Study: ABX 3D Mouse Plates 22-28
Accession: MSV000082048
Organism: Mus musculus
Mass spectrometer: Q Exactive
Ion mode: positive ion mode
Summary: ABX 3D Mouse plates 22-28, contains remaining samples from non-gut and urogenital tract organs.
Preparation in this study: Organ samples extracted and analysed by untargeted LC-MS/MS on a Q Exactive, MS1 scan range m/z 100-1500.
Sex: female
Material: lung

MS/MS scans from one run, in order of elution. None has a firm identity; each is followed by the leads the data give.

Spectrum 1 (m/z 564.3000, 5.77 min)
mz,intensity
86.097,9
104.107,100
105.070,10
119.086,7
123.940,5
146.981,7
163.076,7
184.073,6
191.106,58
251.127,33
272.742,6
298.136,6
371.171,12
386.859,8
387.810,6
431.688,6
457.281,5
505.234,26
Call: Tentative formulas, best first: C26H46NO12+ (65% of fragment height). Low-mass fragments fit 119.086 C9H11+, 105.070 C8H9+, 104.107 C5H14NO+, 86.097 C5H12N+.

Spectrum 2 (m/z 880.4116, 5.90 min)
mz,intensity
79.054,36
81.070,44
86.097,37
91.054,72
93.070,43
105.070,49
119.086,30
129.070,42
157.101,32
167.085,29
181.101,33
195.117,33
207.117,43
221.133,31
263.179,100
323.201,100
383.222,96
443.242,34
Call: Low-mass fragments fit 157.101 C12H13+, 129.070 C10H9+, 119.086 C9H11+, 105.070 C8H9+, 93.070 C7H9+, 91.054 C7H7+, 86.097 C5H12N+, 81.070 C6H9+, 79.054 C6H7+.

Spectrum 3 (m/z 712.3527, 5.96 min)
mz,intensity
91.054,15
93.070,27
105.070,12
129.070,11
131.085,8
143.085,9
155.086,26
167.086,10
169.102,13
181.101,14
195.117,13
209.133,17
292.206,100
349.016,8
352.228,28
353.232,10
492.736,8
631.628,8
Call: Low-mass fragments fit 169.102 C13H13+, 155.086 C12H11+, 143.085 C11H11+, 131.085 C10H11+, 129.070 C10H9+, 105.070 C8H9+, 93.070 C7H9+, 91.054 C7H7+.

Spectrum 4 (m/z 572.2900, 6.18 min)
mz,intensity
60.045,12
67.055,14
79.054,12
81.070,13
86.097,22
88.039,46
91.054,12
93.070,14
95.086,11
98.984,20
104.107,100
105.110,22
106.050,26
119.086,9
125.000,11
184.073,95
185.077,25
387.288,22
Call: Tentatively the lipid LPS 22:6 (C28H44NO9P, [M+H]+). The selected precursor is its M+2 isotope peak.

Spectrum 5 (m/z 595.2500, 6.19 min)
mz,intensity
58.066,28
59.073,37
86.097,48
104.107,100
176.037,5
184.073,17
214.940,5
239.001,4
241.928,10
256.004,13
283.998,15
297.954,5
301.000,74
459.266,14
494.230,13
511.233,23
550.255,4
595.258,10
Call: Low-mass fragments fit 104.107 C5H14NO+, 86.097 C5H12N+, 58.066 C3H8N+.

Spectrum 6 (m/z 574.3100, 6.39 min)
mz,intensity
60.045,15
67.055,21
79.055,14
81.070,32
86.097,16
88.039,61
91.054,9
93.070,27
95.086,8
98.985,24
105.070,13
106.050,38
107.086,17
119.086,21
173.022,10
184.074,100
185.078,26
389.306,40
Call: Low-mass fragments fit 119.086 C9H11+, 107.086 C8H11+, 106.050 C3H8NO3+, 105.070 C8H9+, 95.086 C7H11+, 93.070 C7H9+, 91.054 C7H7+, 88.039 C3H6NO2+, 86.097 C5H12N+, 81.070 C6H9+, 79.055 C6H7+, 67.055 C5H7+, 60.045 C2H6NO+.

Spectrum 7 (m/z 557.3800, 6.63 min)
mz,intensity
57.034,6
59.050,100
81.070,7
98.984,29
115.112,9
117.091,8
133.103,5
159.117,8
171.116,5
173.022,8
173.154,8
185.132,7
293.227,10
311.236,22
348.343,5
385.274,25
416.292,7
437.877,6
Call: Tentative formulas, best first: C32H54NaO6+ (86% of fragment height). Low-mass fragments fit 173.154 C10H21O2+, 171.116 C13H15+, 159.117 C12H15+, 117.091 C6H13O2+, 115.112 C7H15O+, 81.070 C6H9+, 59.050 C3H7O+, 57.034 C3H5O+.

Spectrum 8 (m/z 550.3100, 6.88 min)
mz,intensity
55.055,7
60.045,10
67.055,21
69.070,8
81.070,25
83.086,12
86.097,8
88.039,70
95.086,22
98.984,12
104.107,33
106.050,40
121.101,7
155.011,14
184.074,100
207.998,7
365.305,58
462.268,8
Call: Low-mass fragments fit 121.101 C9H13+, 106.050 C3H8NO3+, 104.107 C5H14NO+, 95.086 C7H11+, 88.039 C3H6NO2+, 86.097 C5H12N+, 83.086 C6H11+, 81.070 C6H9+, 69.070 C5H9+, 67.055 C5H7+, 60.045 C2H6NO+, 55.055 C4H7+.

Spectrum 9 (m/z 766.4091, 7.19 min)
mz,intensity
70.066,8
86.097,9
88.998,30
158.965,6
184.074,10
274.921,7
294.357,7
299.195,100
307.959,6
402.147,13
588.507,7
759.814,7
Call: Low-mass fragments fit 86.097 C5H12N+, 70.066 C4H8N+.

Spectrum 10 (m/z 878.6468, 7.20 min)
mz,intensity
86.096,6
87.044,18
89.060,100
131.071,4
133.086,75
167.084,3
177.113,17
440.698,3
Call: Low-mass fragments fit 133.086 C6H13O3+, 89.060 C4H9O2+, 87.044 C4H7O2+, 86.096 C5H12N+.

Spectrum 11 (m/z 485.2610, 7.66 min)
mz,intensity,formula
55.065,5,
67.054,7,C5H7+
69.070,7,C5H9+
71.086,7,C5H11+
83.086,6,C6H11+
95.086,11,C7H11+
121.101,6,C9H13+
133.101,22,C10H13+
148.998,73,C2H7NaO4P+
155.011,10,
238.294,7,
296.137,7,
313.273,68,C19H37O3+ loss of C4H6NaO4P
337.274,13,C21H37O3+ loss of C2H6NaO4P
377.267,7,
384.020,7,
485.263,100,C23H43NaO7P+ precursor
Call: Best ion formula, uncertain: C23H43NaO7P+. A better scan would help confirm this.
Possible structures for C23H43O7P [M+Na]+ (probability): 0.19 CCCCCC=CCC=CCCCCCCCC(=O)OCC(O)COP(=O)(O)OCC; 0.05 CCCCCC=CCC=CCCCCCCCC(=O)OCC(O)COP(=O)(OC)OC (in silico); 0.76 other

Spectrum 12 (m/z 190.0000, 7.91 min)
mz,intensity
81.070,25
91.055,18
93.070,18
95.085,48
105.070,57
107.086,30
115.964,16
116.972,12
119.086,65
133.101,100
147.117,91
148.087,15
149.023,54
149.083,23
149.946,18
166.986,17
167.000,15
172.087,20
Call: Likely inorganic or metal-containing ion. A better scan would help confirm this.

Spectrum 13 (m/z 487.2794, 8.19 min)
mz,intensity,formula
69.070,8,C5H9+
81.070,6,C6H9+
83.086,5,C6H11+
148.997,68,C2H7NaO4P+
339.288,13,
384.716,7,
487.280,100,C23H45NaO7P+ precursor
Call: Tentatively CCCCCCCCC=CCCCCCCCC(=O)OCC(O)COP(=O)(O)OCC or a related isomer (C23H45O7P, [M+Na]+). Likely class: Glycerophospholipids.
Possible structures for C23H45O7P [M+Na]+ (probability): 0.25 CCCCCCCCC=CCCCCCCCC(=O)OCC(O)COP(=O)(O)OCC; 0.12 CCCCCCCCC=CCCCCCCCC(=O)OCC(O)COP(=O)(OC)OC; 0.03 CCCCCCCCC=CCCCCCCCC(=O)OC(CO)COP(=O)(O)OCC (in silico); 0.60 other

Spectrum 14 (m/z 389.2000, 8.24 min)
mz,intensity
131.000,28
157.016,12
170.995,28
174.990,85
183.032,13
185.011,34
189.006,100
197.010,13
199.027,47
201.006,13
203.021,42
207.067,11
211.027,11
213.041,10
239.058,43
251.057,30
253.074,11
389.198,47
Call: Likely metal adduct ion.

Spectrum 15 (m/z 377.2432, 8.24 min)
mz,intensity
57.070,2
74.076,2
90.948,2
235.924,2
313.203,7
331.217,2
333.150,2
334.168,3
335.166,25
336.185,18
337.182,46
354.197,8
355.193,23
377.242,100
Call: Best ion formula, uncertain: C21H33N2O4+. A better scan would help confirm this. Much of the strong signal is not assigned to this ion.

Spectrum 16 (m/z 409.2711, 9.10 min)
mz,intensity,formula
59.076,6,
69.070,10,C5H9+
71.086,6,C5H11+
75.926,6,
83.085,7,C6H11+
87.977,13,
97.101,7,C7H13+
113.000,100,CH6O4P+
152.965,7,
169.026,85,C4H10O5P+
266.243,6,
280.334,7,
321.396,7,
388.858,7,
Call: C20H42O6P+; most likely C20H41O6P as [M+H]+. No structure assigned.
Possible structures for C20H41O6P [M+H]+ (probability): 0.19 CCCCCCCCCCCCCCCC1OCC(COP(=O)(O)OC)O1 (in silico); 0.81 other

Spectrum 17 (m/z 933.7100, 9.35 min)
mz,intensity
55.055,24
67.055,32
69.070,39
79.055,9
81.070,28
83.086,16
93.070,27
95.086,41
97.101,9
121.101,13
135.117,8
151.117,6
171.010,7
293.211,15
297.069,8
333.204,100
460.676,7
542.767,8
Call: Low-mass fragments fit 135.117 C10H15+, 121.101 C9H13+, 97.101 C7H13+, 95.086 C7H11+, 93.070 C7H9+, 83.086 C6H11+, 81.070 C6H9+, 79.055 C6H7+, 69.070 C5H9+, 67.055 C5H7+, 55.055 C4H7+.

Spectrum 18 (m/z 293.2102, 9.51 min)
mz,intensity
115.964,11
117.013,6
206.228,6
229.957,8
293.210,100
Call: Best ion formula, uncertain: C18H29O3+. May be an in-source fragment.

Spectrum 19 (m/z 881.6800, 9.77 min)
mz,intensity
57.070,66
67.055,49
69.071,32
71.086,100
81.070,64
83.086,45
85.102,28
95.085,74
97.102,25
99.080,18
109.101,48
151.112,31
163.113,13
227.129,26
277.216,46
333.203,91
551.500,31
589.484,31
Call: Low-mass fragments fit 151.112 C10H15O+, 109.101 C8H13+, 99.080 C6H11O+, 97.102 C7H13+, 95.085 C7H11+, 85.102 C6H13+, 83.086 C6H11+, 81.070 C6H9+, 71.086 C5H11+, 69.071 C5H9+, 67.055 C5H7+, 57.070 C4H9+.

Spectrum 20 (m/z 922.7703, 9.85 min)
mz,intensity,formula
55.055,36,C4H7+
57.070,58,C4H9+
67.055,84,C5H7+
69.070,49,C5H9+
71.086,78,C5H11+
79.055,28,C6H7+
81.070,76,C6H9+
83.086,60,C6H11+
93.070,39,C7H9+
95.086,100,C7H11+
97.101,36,C7H13+
99.080,37,C6H11O+
107.086,31,C8H11+
109.101,60,C8H13+
135.117,50,C10H15+
277.216,37,C18H29O2+
491.376,28,C33H49NO2+•
577.520,52,C37H69O4+
Call: Best ion formula, uncertain: C55H104NO9+. This ion alone may not settle the call.

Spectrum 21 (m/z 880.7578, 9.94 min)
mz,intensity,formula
57.070,78,C4H9+
67.055,61,C5H7+
69.070,34,C5H9+
71.086,98,C5H11+
81.070,94,C6H9+
83.086,48,C6H11+
85.101,37,C6H13+
95.086,100,C7H11+
97.101,44,C7H13+
99.080,31,C6H11O+
109.101,73,C8H13+
151.112,51,C10H15O+
179.143,30,C12H19O+
227.128,29,C12H19O4+
277.216,51,C18H29O2+
333.202,39,
551.504,40,C35H67O4+
589.482,66,
Call: Best ion formula, uncertain: C53H102NO8+.

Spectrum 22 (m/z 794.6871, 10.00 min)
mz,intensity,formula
57.070,10,C4H9+
67.055,56,C5H7+
69.070,20,C5H9+
71.086,20,C5H11+
81.070,35,C6H9+
83.086,25,C6H11+
85.101,6,C6H13+
95.086,35,C7H11+
97.101,22,C7H13+
109.101,100,C8H13+
111.117,7,C8H15+
121.102,9,C9H13+
135.117,10,C10H15+
155.107,10,C9H15O2+
173.117,18,C9H17O3+
493.389,67,C30H53O5+
495.403,49,C30H55O5+
605.551,30,C39H73O4+ loss of C9H19NO3
Call: Best ion formula, uncertain: C48H92NO7+.

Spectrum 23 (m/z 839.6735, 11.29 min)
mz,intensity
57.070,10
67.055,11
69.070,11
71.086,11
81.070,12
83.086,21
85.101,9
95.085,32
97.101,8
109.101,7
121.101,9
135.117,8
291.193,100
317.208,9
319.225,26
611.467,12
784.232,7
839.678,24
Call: Low-mass fragments fit 135.117 C10H15+, 121.101 C9H13+, 109.101 C8H13+, 97.101 C7H13+, 95.085 C7H11+, 85.101 C6H13+, 83.086 C6H11+, 81.070 C6H9+, 71.086 C5H11+, 69.070 C5H9+, 67.055 C5H7+, 57.070 C4H9+.

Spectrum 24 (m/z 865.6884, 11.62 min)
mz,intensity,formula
55.055,5,C4H7+
57.070,14,C4H9+
67.055,15,C5H7+
69.070,15,C5H9+
71.086,17,C5H11+
81.070,24,C6H9+
83.086,5,C6H11+
85.101,6,C6H13+
93.070,6,C7H9+
95.085,16,C7H11+
109.101,6,C8H13+
121.101,6,C9H13+
135.117,7,C10H15+
291.193,46,C16H28NaO3+
317.209,100,C18H30NaO3+
319.224,5,C18H32NaO3+
611.466,16,
865.686,21,C53H94NaO7+ precursor
Call: Best ion formula, uncertain: C53H94NaO7+.

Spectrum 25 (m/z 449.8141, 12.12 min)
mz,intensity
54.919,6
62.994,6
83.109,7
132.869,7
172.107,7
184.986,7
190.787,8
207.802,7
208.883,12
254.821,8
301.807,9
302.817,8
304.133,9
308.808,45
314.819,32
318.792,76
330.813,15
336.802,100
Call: Likely inorganic or metal-containing ion.
